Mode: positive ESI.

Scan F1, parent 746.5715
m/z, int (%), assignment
89.0612, 32, C4H9O2+
99.1189, 6, C7H15+
117.0923, 7, C6H13O2+
127.1518, 8, 
133.0877, 100, C6H13O3+
134.0903, 7, 
141.1648, 5, C10H21+
177.1136, 47, C8H17O4+
183.2124, 19, C13H27+
221.1404, 11, C10H21O5+
227.2388, 8, C15H31O+
265.1661, 6, C12H25O6+
271.2641, 12, C17H35O2+
315.2946, 10, 
547.3417, 6, 
729.5464, 25, 
730.5470, 16, 
746.5720, 62, C37H80NO13+ precursor
Which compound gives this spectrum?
Ion C37H80NO13+, likely [M+NH4]+ of C37H76O13; structure open. This scan alone may not settle the call. RT 7.4 min.
Structure candidates for C37H76O13 [M+NH4]+, most likely first: CCCCCCCCCCCCCOCCOCCOCCOCCOCCOCCOCCOCCOCCOCCOCCOCCO 0.32 | not listed 0.68

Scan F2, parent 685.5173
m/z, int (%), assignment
89.0613, 47, C4H9O2+
97.1033, 6, C7H13+
113.1341, 8, C8H17+
117.0942, 6, 
131.0733, 5, 
133.0875, 100, C6H13O3+
134.0912, 11, 
177.1144, 47, C8H17O4+
183.2146, 16, 
221.1413, 10, C10H21O5+
315.2896, 6, C19H39O3+
355.2852, 10, C21H39O4+
619.4448, 6, C33H63O10+ (C2H10O2 lost)
636.4137, 6, 
682.4493, 11, 
683.4080, 9, 
683.9141, 6, 
685.5075, 6, C35H73O12+ precursor
Identity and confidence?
Ion C35H73O12+, likely [M+H]+ of C35H72O12; structure open. RT 7.4 min.
Structure candidates for C35H72O12 [M+H]+, most likely first: CCCCCCCCCCCCCOCCOCCOCCOCCOCCOCCOCCOCCOCCOCCOCCO 0.42 | CC(C)CCCCCCCCCCOCCOCCOCCOCCOCCOCCOCCOCCOCCOCCOCCO 0.05 | not listed 0.53

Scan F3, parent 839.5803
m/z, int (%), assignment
133.0867, 1, C6H13O3+
837.5702, 1, 
839.5800, 100, C41H84NaO15+ precursor
Identity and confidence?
Ion formula probably C41H84NaO15+. This scan alone may not settle the call. RT 7.4 min.
Structure candidates for C41H84O15 [M+Na]+, most likely first: CCCCCCCCCCCCCOCCOCCOCCOCCOCCOCCOCCOCCOCCOCCOCCOCCOCCOCCO 0.29 | CC(C)CCCCCCCCCCOCCOCCOCCOCCOCCOCCOCCOCCOCCOCCOCCOCCOCCOCCO 0.03 | not listed 0.68

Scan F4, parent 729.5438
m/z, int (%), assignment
85.1031, 15, C6H13+
89.0607, 32, C4H9O2+
113.1333, 11, C8H17+
131.0695, 6, C6H11O3+
133.0878, 100, C6H13O3+
134.0921, 7, 
177.1145, 47, C8H17O4+
183.2148, 26, 
221.1399, 13, C10H21O5+
227.2403, 6, 
271.2691, 7, 
315.2975, 7, 
663.4719, 14, C35H67O11+ (C2H10O2 lost)
680.4410, 6, 
695.4036, 8, 
697.4070, 9, 
726.4765, 11, 
727.4404, 10, 
Annotation?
Ion formula probably C37H77O13+. Another ion of the same compound would help confirm this. RT 7.4 min.

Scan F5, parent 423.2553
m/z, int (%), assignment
134.9856, 11, C3H4O4P+
152.9965, 48, C3H6O5P+
162.9807, 34, C4H4O5P+
180.9916, 100, C4H6O6P+
181.9951, 4, 
199.0021, 17, 
237.0549, 4, 
Best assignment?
Ion formula probably C20H40O7P+. This scan alone may not settle the call. RT 7.4 min.
Structure candidates for C20H39O7P [M+H]+, most likely first: dibutyl 2-dibutoxyphosphorylbutanedioate, CCCCOC(=O)CC(C(=O)OCCCC)P(=O)(OCCCC)OCCCC 0.39 | not listed 0.61

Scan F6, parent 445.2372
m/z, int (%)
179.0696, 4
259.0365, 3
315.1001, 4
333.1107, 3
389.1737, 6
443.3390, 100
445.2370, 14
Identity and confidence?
Ion formula probably C20H39NaO7P+. Some main peaks are unassigned, so the spectrum may be mixed. RT 7.4 min.

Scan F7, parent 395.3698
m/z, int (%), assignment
81.0716, 21, C6H9+
95.0873, 18, C7H11+
105.0714, 17, C8H9+
107.0865, 30, C8H11+
109.1025, 24, C8H13+
119.0859, 18, C9H11+
131.0869, 23, C10H11+
133.1026, 67, C10H13+
145.1028, 81, C11H13+
147.1175, 51, C11H15+
149.1360, 20, 
157.1034, 20, C12H13+
159.1178, 100, C12H15+
161.1340, 23, C12H17+
173.1355, 22, 
185.1351, 19, 
213.1667, 19, 
395.3719, 79, C29H47+ precursor
Which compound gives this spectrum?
Ion C29H47+, likely [M+H-2H2O]+ of C29H50O2; structure open. Class: Steroids and steroid derivatives. RT 7.7 min.

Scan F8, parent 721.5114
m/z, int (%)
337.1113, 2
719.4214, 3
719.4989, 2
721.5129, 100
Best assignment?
Ion formula probably C36H74NaO12+. Another ion of the same compound would help confirm this. RT 7.8 min.

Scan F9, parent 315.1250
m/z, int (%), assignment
105.0349, 34, C7H5O+
106.0347, 4, 
149.0609, 100, C9H9O2+
150.0639, 14, 
What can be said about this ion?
Likely Diethylene glycol dibenzoate, O=C(OCCOCCOC(=O)c1ccccc1)c1ccccc1 or a close isomer (C18H18O5, [M+H]+). RT 7.9 min.
Structure candidates for C18H18O5 [M+H]+, most likely first: Diethylene glycol dibenzoate, O=C(OCCOCCOC(=O)c1ccccc1)c1ccccc1 0.45 | not listed 0.55

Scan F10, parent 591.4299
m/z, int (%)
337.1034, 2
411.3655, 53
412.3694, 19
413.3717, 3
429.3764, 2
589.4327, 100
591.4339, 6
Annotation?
The ion is C35H59O7+. This scan alone may not settle the call. RT 8.0 min.

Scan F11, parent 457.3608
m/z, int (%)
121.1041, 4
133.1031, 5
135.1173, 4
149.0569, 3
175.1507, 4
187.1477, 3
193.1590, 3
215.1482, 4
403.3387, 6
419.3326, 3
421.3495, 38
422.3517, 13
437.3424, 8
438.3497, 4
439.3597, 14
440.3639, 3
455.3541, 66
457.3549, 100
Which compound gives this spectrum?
Ion formula probably C30H47O3+. The selected precursor is its M+2 isotope peak. RT 8.0 min.

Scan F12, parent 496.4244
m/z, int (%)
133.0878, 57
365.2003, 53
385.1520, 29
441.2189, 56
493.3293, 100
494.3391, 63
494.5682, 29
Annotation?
Ion formula probably C26H58NO7+. This scan alone may not settle the call. Some main peaks are unassigned, so the spectrum may be mixed. RT 8.1 min.

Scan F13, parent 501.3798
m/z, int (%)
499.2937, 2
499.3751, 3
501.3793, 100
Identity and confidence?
Ion formula probably C26H54NaO7+. Another ion of the same compound would help confirm this. RT 8.1 min.

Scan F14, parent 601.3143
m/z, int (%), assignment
177.0291, 2, C4H11NaO4P+
179.0691, 8, 
259.0357, 12, 
315.0982, 33, 
316.1040, 4, 
443.1838, 4, C19H33NaO8P+
445.2007, 2, 
471.1779, 9, C20H33NaO9P+
472.1837, 2, 
499.2455, 11, 
500.2478, 3, 
501.2611, 5, 
527.2419, 12, C24H41NaO9P+ (C4H10O lost)
528.2464, 4, 
529.2490, 1, 
545.2510, 15, C24H43NaO10P+ (C4H8 lost)
546.2563, 4, 
601.3148, 100, C28H51NaO10P+ precursor
What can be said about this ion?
Ion C28H51NaO10P+, likely [M+Na]+ of C28H51O10P; structure open. This scan alone may not settle the call. RT 8.2 min.

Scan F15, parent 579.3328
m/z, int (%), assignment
152.9952, 6, C3H6O5P+
162.9811, 7, C4H4O5P+
180.9906, 45, C4H6O6P+
199.0009, 8, 
216.9894, 8, C7H6O6P+
219.0078, 7, 
235.0016, 34, 
237.0522, 9, 
244.9858, 21, C8H6O7P+
262.9960, 100, 
264.0004, 11, 
275.0716, 3, 
291.0641, 5, 
319.0593, 16, 
337.0678, 4, 
375.1217, 5, 
393.1329, 6, C16H26O9P+
449.1949, 8, C20H34O9P+
Identity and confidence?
Ion C28H52O10P+, likely [M+H]+ of C28H51O10P; structure open. This scan alone may not settle the call. RT 8.2 min.
Structure candidates for C28H51O10P [M+H]+, most likely first: CCCCOC(=O)CC(C(=O)OCCCC)P(=O)(OCCCC)C(CC(=O)OCCCC)C(=O)OCCCC (in silico) 0.13 | not listed 0.87

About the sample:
Organism or sample type: Homo sapiens
Acquired on: maXis
Preparation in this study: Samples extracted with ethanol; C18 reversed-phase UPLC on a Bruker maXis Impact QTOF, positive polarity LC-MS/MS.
Method: C18 RP-UPLC maXis Impact positive mode
Material: skin swab
Clinical group: healthy late preterm infant
Keywords: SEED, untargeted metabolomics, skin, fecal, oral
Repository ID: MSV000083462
